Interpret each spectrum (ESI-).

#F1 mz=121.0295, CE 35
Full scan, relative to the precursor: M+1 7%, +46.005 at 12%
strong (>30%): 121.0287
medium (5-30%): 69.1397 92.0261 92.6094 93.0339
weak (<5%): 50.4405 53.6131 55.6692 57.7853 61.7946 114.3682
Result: Ion C7H5O2-, likely [M-H]- of C7H6O2; structure open. tR 8.6 min.

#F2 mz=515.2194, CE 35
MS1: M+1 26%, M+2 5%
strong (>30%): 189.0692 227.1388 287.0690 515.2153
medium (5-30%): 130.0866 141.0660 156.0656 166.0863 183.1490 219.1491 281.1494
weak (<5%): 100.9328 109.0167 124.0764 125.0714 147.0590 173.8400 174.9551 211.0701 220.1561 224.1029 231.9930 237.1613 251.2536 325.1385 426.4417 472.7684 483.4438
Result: Formula candidates: C30H31N2O6- 0.69; C22H35N4O8S- 0.29. If right, neutral C30H32N2O6, [M-H]-. tR 8.6 min.

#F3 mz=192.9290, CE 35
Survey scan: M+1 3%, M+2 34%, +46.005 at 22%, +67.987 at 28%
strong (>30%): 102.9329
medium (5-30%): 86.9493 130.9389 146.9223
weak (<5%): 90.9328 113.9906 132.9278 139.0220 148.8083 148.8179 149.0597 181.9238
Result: Reads as inorganic or metal-containing ion. (p = 0.80). tR 8.6 min.

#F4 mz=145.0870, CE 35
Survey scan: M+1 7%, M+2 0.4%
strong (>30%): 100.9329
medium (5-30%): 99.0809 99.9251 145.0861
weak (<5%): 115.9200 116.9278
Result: Neutral losses: CH2O2 to 99.0809. tR 8.6 min.

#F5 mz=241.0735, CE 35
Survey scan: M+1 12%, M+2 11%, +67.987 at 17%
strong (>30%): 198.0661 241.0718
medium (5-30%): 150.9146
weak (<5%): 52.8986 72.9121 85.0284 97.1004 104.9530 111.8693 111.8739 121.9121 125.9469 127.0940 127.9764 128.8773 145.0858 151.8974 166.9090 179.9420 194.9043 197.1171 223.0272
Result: [M-H]- of C12H10N4O2; best candidate, uncertain: lumichrome, Cc1cc2nc3[nH]c(=O)[nH]c(=O)c3nc2cc1C. (p = 0.69). tR 8.6 min.
Structure candidates for C12H10N4O2 [M-H]-, most likely first: lumichrome, Cc1cc2nc3[nH]c(=O)[nH]c(=O)c3nc2cc1C, p=69% | 8-benzyl-3,7-dihydropurine-2,6-dione, O=c1[nH]c(=O)c2[nH]c(Cc3ccccc3)nc2[nH]1, p=5% | Cc1n[nH]c(=O)c2cc3c(C)n[nH]c(=O)c3cc12, p=4% | 6,9-dimethyl-1H-benzo[g]pteridine-2,4-dione, Cc1ccc(C)c2nc3c(=O)[nH]c(=O)[nH]c3nc12, p=3% | something else, p=19%

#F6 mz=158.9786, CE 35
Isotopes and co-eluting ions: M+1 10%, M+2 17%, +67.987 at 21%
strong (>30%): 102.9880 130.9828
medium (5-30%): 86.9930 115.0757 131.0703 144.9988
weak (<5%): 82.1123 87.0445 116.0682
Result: Likely magnesium adduct ion: MgC3H3O6-. (p = 0.86). tR 8.6 min.

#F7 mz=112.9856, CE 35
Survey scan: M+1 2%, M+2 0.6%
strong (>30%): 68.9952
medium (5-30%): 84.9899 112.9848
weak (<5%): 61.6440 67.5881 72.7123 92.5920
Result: [M-H]- of C2HF3O2, probably Trifluoroacetic acid, O=C(O)C(F)(F)F. (p = 0.81). tR 8.6 min.
Structure candidates for C2HF3O2 [M-H]-, most likely first: Trifluoroacetic acid, O=C(O)C(F)(F)F, p=81% | something else, p=19%

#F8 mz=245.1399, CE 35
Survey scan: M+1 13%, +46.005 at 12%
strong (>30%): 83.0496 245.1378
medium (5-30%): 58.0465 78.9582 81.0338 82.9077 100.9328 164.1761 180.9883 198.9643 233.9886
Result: Ion C12H21O5-, likely [M-H]- of C12H22O5; structure open. (p = 0.77). tR 8.6 min.
Structure candidates for C12H22O5 [M-H]-, most likely first: 6-(5-hydroxy-3-methylpentoxy)-6-oxohexanoic acid, CC(CCO)CCOC(=O)CCCCC(=O)O, p=6% | 6-(4-hydroxyhexoxy)-6-oxohexanoic acid, CCC(O)CCCOC(=O)CCCCC(=O)O, p=6% | 6-(6-hydroxyhexoxy)-6-oxohexanoic acid, O=C(O)CCCCC(=O)OCCCCCCO (in silico), p=6% | 6-(3-hydroxyhexoxy)-6-oxohexanoic acid, CCCC(O)CCOC(=O)CCCCC(=O)O, p=5% | 6-(5-hydroxyhexoxy)-6-oxohexanoic acid, CC(O)CCCCOC(=O)CCCCC(=O)O, p=4% | something else, p=73%

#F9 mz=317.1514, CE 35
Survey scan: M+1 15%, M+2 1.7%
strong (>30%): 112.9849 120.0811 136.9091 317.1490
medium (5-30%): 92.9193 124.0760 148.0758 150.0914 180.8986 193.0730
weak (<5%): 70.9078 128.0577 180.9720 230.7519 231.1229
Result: Ion formula probably C17H21N2O4-. A better scan would help confirm this. tR 8.6 min.

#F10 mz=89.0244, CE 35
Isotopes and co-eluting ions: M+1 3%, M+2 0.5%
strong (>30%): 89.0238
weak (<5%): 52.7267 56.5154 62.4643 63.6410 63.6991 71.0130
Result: The ion is C3H5O3-. A better scan would help confirm this. tR 8.6 min.

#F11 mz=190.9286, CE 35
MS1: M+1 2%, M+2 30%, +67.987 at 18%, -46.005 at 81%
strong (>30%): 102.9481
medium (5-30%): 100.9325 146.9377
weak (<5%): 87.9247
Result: Reads as inorganic or metal-containing ion. (p = 0.80). tR 8.7 min.

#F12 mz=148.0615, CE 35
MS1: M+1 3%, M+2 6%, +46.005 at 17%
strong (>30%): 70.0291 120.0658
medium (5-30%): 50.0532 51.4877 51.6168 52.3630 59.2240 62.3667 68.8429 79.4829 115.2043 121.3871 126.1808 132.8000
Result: Ion formula probably C5H10NO4-. Some main peaks are unassigned, so the spectrum may be mixed. tR 8.7 min.

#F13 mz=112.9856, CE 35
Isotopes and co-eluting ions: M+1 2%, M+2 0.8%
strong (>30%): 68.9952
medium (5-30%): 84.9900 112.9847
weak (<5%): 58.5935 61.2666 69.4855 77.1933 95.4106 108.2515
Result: [M-H]- of C2HF3O2, probably Trifluoroacetic acid, O=C(O)C(F)(F)F. (p = 0.81). tR 8.7 min.
Structure candidates for C2HF3O2 [M-H]-, most likely first: Trifluoroacetic acid, O=C(O)C(F)(F)F, p=81% | something else, p=19%

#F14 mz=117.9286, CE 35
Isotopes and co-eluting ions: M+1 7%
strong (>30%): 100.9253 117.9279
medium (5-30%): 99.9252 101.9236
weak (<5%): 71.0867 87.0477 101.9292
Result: Reads as inorganic or metal-containing ion. A better scan would help confirm this. (p = 0.78). tR 8.7 min.

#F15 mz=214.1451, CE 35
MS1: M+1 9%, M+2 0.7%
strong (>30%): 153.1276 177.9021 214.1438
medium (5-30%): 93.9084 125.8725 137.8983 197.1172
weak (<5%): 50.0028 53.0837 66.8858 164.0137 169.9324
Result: Ion formula probably C11H20NO3-. A better scan would help confirm this. tR 8.7 min.

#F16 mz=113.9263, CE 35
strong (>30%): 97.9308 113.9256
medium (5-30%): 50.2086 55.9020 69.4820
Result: Reads as inorganic or metal-containing ion. A better scan would help confirm this. (p = 0.78). tR 8.7 min.

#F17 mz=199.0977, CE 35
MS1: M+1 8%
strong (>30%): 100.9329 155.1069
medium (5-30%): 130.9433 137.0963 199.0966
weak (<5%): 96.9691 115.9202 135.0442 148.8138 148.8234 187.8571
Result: Ion C10H15O4-, likely [M-H]- of C10H16O4; structure open. Some main peaks are unassigned, so the spectrum may be mixed. tR 8.7 min.

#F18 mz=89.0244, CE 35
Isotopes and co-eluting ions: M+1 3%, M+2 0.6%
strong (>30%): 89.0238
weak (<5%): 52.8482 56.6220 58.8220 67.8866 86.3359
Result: The ion is C3H5O3-. A better scan would help confirm this. tR 8.7 min.

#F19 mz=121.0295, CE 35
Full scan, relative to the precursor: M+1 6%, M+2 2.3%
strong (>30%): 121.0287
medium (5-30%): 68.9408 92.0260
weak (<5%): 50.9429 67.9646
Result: Ion C7H5O2-, likely [M-H]- of C7H6O2; structure open. (p = 0.77). tR 8.7 min.
Structure candidates for C7H6O2 [M-H]-, most likely first: 4-hydroxybenzaldehyde, O=Cc1ccc(O)cc1, p=34% | 2-Hydroxybenzaldehyde, O=Cc1ccccc1O, p=12% | something else, p=54%

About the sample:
Species: Homo sapiens
Mass spectrometer: Thermo Fusion Tribrid Orbitrap
Preparation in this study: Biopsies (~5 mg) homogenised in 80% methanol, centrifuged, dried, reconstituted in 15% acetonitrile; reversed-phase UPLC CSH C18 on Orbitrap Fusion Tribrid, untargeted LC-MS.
Treatment: none (non-IBD control)
Material: colon biopsy
Clinical group: non-IBD control
Sample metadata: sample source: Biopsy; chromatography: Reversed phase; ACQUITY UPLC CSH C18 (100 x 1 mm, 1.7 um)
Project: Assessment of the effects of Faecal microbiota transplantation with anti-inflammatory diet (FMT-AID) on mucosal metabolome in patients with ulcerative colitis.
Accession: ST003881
